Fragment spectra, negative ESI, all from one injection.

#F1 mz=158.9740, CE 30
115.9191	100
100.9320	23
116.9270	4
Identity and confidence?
Likely inorganic or metal-containing ion. Estimated probability 0.80. Retention time: 6.2 min.

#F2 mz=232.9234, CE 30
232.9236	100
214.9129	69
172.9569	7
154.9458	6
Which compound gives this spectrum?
Likely inorganic or metal-containing ion. Estimated probability 0.80. Retention time: 6.2 min.

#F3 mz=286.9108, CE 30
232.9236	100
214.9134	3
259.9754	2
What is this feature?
Likely inorganic or metal-containing ion. Estimated probability 0.65. Retention time: 6.2 min.

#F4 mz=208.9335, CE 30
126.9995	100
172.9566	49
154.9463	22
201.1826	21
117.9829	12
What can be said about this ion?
Likely inorganic or metal-containing ion. A better scan would help confirm this. Estimated probability 0.78. Retention time: 6.3 min.

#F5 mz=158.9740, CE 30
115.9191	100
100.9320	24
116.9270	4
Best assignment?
Likely inorganic or metal-containing ion. Estimated probability 0.80. Retention time: 6.3 min.

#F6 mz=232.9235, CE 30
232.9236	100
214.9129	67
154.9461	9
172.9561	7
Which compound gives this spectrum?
Likely inorganic or metal-containing ion. Estimated probability 0.80. Retention time: 6.3 min.

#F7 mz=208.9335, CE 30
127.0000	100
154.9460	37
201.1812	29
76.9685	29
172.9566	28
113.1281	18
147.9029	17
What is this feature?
Likely inorganic or metal-containing ion. A better scan would help confirm this. Estimated probability 0.78. Retention time: 6.3 min.

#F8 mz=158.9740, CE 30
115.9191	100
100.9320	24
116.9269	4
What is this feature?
Likely inorganic or metal-containing ion. Estimated probability 0.80. Retention time: 6.3 min.

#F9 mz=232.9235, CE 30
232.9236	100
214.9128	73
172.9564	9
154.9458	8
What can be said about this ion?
Likely inorganic or metal-containing ion. Estimated probability 0.80. Retention time: 6.3 min.

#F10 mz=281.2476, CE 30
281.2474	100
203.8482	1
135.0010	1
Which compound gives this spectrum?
The ion is C18H33O2-. A better scan would help confirm this. Retention time: 6.3 min.

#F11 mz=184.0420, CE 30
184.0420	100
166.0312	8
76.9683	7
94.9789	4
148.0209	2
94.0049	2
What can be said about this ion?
Precursor loses H2O to 166.0312, 2 H2O to 148.0209. Retention time: 6.3 min.

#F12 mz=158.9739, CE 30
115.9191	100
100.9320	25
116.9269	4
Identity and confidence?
Likely inorganic or metal-containing ion. Estimated probability 0.80. Retention time: 6.3 min.

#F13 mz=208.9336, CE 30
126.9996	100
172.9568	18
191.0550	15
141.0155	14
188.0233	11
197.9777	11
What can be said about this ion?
Reads as magnesium adduct ion (MgC3H2O7Cl-). Estimated probability 0.50. Retention time: 6.4 min.

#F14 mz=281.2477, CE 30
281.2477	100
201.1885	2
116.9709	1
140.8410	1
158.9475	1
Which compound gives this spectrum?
Likely formula C18H34O2 ([M-H]-, ion C18H33O2-). Retention time: 6.4 min.

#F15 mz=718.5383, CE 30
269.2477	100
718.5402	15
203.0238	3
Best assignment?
Likely the lipid PE 34:0 (C39H78NO8P, [M-H]-). Estimated probability 0.81. Retention time: 6.4 min.
Assigned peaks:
- 269.2477: C17H33O2-
- 718.5402: C39H77NO8P- (precursor)

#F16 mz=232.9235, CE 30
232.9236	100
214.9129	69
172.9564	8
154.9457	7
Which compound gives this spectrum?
Likely inorganic or metal-containing ion. Estimated probability 0.80. Retention time: 6.4 min.

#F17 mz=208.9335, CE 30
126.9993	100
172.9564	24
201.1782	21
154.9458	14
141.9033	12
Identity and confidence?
Best ion formula, uncertain: C7H4Cl3O-. Much of the strong signal is not assigned to this ion. Retention time: 6.4 min.

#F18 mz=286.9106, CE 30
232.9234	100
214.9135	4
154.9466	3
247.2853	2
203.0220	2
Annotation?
Likely inorganic or metal-containing ion. A better scan would help confirm this. Estimated probability 0.78. Retention time: 6.4 min.

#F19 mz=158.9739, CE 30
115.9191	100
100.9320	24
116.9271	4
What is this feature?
Likely inorganic or metal-containing ion. Estimated probability 0.80. Retention time: 6.4 min.

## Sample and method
Organism: Homo sapiens
Acquired on: Thermo Q Exactive Plus Orbitrap
Time: time point 17
Material: jejunum lumen supernatant
Method: CSH, negative mode
Run details: factor: Time point 17
Study: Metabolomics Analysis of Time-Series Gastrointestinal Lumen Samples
